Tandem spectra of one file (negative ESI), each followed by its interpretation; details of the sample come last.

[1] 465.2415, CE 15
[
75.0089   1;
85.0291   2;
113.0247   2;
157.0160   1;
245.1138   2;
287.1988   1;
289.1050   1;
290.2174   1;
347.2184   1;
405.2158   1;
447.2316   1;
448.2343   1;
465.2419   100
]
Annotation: Ion formula probably C25H35O8-. The selected precursor is its M+2 isotope peak. Retention time: 7.1 min.

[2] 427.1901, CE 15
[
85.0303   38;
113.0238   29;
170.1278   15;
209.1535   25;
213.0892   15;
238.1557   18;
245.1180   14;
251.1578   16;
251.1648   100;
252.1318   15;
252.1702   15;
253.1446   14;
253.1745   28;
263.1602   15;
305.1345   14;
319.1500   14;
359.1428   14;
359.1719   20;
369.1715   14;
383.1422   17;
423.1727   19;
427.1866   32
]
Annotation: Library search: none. Tentative formulas, best first: C20H31N2O6S- (score 0.14, explains 91%). Mass differences fit C6H8O6 to 251.1578. Retention time: 6.8 min.

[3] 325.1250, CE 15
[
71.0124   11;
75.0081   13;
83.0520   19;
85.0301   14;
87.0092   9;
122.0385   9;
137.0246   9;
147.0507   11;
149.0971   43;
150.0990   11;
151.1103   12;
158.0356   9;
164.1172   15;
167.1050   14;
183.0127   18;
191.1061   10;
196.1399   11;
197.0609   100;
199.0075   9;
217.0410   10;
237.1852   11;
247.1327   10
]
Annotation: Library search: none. No formula scored well. Retention time: 6.6 min.

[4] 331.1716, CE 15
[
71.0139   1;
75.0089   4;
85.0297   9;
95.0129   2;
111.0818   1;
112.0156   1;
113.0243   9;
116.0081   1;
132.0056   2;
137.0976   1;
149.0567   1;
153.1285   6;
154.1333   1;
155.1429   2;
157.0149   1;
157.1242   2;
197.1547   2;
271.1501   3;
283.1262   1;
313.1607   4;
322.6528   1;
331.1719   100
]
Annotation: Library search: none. Tentative formulas, best first: C11H27N2O9- (score 0.20, explains 87%). Mass differences fit H2O to 313.1607, C2H4O2 to 271.1501. Retention time: 6.9 min.

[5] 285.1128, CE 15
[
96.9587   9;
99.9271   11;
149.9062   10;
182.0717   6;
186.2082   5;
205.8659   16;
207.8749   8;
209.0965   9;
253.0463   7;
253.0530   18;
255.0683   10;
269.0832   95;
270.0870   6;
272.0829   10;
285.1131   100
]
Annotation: Ion formula probably C17H17O4-. A better scan would help confirm this. Retention time: 8.3 min.
Possible structures for C17H18O4 [M-H]- (probability): 7,3'-Dihydroxy-4'-methoxy-8-methylflavan, COc1ccc(C2CCc3ccc(O)c(C)c3O2)cc1O, p=0.15; 3-[2-(3,4-dimethoxyphenyl)ethenyl]-5-methoxyphenol, COc1cc(O)cc(C=Cc2ccc(OC)c(OC)c2)c1, p=0.05; Trilepisflavan, COc1ccc(C2CCc3ccc(O)cc3O2)cc1OC, p=0.04; none of these, p=0.76
Assigned peaks: 209.0965: C15H13O- loss of C2H4O3; 255.0683: C15H11O4- loss of C2H6; 269.0832: C16H13O4- loss of CH4; 285.1131: C17H17O4- (precursor)

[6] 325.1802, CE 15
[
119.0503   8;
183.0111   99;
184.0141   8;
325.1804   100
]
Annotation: Probably not a sample metabolite as such: iron adduct ion, FeC12H33N2O4-. Retention time: 7.7 min.

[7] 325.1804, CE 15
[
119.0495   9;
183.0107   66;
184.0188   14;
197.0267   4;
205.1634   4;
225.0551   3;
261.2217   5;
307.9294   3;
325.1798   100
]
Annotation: Probably not a sample metabolite as such: iron adduct ion, FeC12H33N2O4-. Retention time: 8.4 min.

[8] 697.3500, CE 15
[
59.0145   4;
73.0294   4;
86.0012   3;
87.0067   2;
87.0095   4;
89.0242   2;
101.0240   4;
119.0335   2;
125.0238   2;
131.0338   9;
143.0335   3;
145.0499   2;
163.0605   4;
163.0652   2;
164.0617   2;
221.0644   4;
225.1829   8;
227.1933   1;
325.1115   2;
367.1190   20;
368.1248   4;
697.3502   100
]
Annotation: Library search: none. No formula scored well. Retention time: 7.3 min.

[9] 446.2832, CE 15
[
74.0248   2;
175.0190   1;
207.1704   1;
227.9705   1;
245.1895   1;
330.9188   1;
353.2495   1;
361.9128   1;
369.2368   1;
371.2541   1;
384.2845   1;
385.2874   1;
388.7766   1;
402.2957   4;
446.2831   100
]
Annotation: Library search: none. Tentative formulas, best first: C25H40N3O2S- (score 0.10, explains 73%). Mass differences fit CO2 to 402.2957, C2H5NO2 to 371.2541. Retention time: 7.3 min.

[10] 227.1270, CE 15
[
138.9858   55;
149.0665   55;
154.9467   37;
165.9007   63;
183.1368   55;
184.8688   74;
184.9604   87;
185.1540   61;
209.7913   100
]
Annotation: The ion is C12H19O4-. A better scan would help confirm this. Some main peaks are unassigned, so the spectrum may be mixed. Retention time: 7.5 min.

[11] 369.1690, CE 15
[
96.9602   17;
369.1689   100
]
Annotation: Ion formula probably C22H25O5-. Possibly formed in the source. Retention time: 7.2 min.

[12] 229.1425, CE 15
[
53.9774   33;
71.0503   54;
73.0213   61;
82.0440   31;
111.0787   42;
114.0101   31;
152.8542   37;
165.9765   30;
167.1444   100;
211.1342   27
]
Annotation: The ion is C12H21O4-. A better scan would help confirm this. Retention time: 7.1 min.

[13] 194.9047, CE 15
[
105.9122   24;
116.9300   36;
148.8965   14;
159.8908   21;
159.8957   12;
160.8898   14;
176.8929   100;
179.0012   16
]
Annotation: Reads as inorganic or metal-containing ion. Retention time: 8.1 min.

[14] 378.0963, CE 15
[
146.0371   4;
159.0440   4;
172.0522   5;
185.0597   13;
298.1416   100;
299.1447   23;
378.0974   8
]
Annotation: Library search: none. Tentative formulas, best first: C13H20N3O8S- (score 0.30, explains 83%). Mass differences fit SO3 to 298.1416. Retention time: 7.2 min.

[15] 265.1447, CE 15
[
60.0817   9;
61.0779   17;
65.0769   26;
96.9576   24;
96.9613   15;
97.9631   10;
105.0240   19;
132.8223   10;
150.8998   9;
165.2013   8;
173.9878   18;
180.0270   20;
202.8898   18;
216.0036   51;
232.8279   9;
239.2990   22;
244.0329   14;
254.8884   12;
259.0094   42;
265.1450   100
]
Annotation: Ion formula probably C15H21O4-. A better scan would help confirm this. Some main peaks are unassigned, so the spectrum may be mixed. Retention time: 8.2 min.

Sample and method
MS platform: Waters SYNAPT G2-S
